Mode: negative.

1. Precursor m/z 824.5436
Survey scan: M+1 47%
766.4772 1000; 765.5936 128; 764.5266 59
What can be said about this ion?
Best ion formula, uncertain: C45H79NO10P-. (p = 0.84). Retention 84.1 min. Energy setting: 35.
Peak assignments: 764.5266 C43H75NO8P- (loss of C2H4O2) | 766.4772 C42H71O10P-•

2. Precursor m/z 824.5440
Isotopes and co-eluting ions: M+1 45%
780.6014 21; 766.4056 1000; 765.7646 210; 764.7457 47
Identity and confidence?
Best ion formula, uncertain: C45H79NO10P-. This scan alone may not settle the call. Some main peaks are unassigned, so the spectrum may be mixed. Retention 84.2 min. Energy setting: 35.

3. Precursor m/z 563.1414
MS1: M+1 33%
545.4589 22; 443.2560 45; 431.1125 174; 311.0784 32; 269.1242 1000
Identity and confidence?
Candidate ion formulas, none certain: C26H27O14- (55% of fragment height). Top candidate: [M-H]- of C26H28O14. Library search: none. Retention 84.2 min. Energy setting: 35.

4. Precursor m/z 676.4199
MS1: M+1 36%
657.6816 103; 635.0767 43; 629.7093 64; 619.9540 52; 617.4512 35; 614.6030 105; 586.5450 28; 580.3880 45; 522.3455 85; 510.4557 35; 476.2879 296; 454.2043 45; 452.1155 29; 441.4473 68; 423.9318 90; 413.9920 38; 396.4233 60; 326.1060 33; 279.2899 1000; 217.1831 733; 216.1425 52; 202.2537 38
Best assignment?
Best ion formula, uncertain: C34H63NO10P-. This scan alone may not settle the call. Some main peaks are unassigned, so the spectrum may be mixed. Retention 84.2 min. Energy setting: 35.

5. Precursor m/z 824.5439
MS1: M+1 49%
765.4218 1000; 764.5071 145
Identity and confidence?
Best ion formula, uncertain: C45H79NO10P-. Some main peaks are unassigned, so the spectrum may be mixed. Retention 84.3 min. Energy setting: 35.

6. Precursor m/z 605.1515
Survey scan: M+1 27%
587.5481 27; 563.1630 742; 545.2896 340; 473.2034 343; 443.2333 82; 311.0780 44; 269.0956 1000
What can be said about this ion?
The ion is C28H29O15-. This scan alone may not settle the call. Some main peaks are unassigned, so the spectrum may be mixed. Retention 84.4 min. Energy setting: 35.

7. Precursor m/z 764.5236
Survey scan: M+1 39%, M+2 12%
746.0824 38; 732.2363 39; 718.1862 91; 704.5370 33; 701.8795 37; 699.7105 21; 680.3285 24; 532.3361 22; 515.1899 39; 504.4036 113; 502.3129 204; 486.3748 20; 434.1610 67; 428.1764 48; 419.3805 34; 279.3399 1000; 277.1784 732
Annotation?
Best ion formula, uncertain: C43H75NO8P-. This ion alone may not settle the call. Retention 84.4 min. Energy setting: 35.

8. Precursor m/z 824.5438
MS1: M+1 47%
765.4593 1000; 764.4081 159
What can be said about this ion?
Best ion formula, uncertain: C45H79NO10P-. Retention 84.4 min. Energy setting: 35.

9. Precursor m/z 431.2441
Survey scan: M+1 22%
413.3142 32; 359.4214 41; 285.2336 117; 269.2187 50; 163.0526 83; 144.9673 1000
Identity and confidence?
The ion is C25H35O6-. This scan alone may not settle the call. Some main peaks are unassigned, so the spectrum may be mixed. Retention 84.4 min. Energy setting: 35.

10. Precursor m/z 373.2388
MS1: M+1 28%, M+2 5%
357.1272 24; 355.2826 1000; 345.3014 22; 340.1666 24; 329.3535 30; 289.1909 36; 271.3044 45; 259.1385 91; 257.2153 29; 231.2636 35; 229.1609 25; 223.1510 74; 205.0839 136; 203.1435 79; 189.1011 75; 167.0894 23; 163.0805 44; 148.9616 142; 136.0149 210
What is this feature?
Best ion formula, uncertain: C23H33O4-. This scan alone may not settle the call. Some main peaks are unassigned, so the spectrum may be mixed. Retention 84.4 min. Energy setting: 35.

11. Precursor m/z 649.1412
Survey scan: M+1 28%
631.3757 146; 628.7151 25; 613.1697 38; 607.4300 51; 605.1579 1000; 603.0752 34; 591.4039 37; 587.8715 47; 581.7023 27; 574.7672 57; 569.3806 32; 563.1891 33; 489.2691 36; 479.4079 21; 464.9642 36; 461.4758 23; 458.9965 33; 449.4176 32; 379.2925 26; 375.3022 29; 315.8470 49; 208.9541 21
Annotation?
Candidate ion formulas, none certain: C21H35N2O17P2- (29% of fragment height). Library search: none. Retention 84.5 min. Energy setting: 35.

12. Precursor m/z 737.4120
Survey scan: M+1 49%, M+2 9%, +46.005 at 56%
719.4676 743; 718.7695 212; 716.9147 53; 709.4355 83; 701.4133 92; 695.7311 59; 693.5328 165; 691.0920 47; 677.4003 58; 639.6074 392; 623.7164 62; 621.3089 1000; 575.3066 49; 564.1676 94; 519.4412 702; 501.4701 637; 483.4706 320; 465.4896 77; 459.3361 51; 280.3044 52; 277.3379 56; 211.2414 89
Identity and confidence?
Best ion formula, uncertain: C39H61O13-. Retention 84.5 min. Energy setting: 35.

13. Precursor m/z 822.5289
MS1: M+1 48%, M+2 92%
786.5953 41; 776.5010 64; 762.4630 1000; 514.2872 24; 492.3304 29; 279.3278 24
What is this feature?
Best ion formula, uncertain: C45H77NO10P-. This scan alone may not settle the call. Some main peaks are unassigned, so the spectrum may be mixed. Retention 84.5 min. Energy setting: 35.

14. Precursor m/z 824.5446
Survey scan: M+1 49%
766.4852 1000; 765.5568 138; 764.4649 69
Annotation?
Best ion formula, uncertain: C45H79NO10P-. This scan alone may not settle the call. Retention 84.7 min. Energy setting: 35.

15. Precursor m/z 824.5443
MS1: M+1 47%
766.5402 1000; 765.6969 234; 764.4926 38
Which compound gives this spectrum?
Best ion formula, uncertain: C45H79NO10P-. (p = 0.66). Retention 84.8 min. Energy setting: 35.
Peak assignments: 766.5402 C43H77NO8P- (loss of C2H2O2)

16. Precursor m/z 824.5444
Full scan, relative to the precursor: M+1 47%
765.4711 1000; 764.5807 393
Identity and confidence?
A weak lead: PE 38:5, C43H76NO8P, [M+CH3COO]-. This scan alone may not settle the call. (p = 0.67). Retention 84.9 min. Energy setting: 35.
Peak assignments: 765.4711 C42H70O10P- (loss of C3H9N)

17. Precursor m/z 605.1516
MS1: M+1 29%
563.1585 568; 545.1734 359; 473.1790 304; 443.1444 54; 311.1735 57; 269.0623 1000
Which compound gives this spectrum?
Best ion formula, uncertain: C28H29O15-. This scan alone may not settle the call. Retention 84.9 min. Energy setting: 35.

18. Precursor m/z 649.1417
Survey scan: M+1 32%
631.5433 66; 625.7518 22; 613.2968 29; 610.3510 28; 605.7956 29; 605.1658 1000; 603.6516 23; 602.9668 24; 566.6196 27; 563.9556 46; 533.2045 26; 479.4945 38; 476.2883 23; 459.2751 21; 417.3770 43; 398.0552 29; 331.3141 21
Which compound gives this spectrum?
Best ion formula, uncertain: C29H29O17-. This scan alone may not settle the call. Some main peaks are unassigned, so the spectrum may be mixed. Retention 85.0 min. Energy setting: 35.

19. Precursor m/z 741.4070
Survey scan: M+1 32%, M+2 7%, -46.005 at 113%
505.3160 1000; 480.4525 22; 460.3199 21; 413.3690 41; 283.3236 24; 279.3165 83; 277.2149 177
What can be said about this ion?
Best ion formula, uncertain: C38H61O14-. This scan alone may not settle the call. (p = 0.81). Retention 85.1 min. Energy setting: 35.
Peak assignments: 505.3160 C29H45O7-

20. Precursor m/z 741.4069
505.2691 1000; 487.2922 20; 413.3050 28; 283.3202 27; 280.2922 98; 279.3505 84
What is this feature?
Best ion formula, uncertain: C38H61O14-. This scan alone may not settle the call. The spectrum may be mixed. Retention 85.1 min. Energy setting: 35.

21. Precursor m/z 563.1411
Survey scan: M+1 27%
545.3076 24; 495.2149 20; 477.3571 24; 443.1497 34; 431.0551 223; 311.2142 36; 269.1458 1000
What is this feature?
Best ion formula, uncertain: C26H27O14-. This scan alone may not settle the call. Some main peaks are unassigned, so the spectrum may be mixed. Retention 85.1 min. Energy setting: 35.

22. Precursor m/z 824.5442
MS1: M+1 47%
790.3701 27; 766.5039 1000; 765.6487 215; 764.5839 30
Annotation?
Best ion formula, uncertain: C45H79NO10P-. (p = 0.85). Retention 85.3 min. Energy setting: 35.
Peak assignments: 766.5039 C42H73NO9P- (loss of C3H6O)

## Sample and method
Listed for the study as a whole: Petroselinum crispum, blank sample
MS platform: LTQ-FT (Thermo Fisher Scientific)
Sample: tissue: shoot; cultivar: Paramount; organism: Petroselinum crispum; treatment: greenhouse grown, 34S labeled
Dataset: LC-MS analysis of parsley
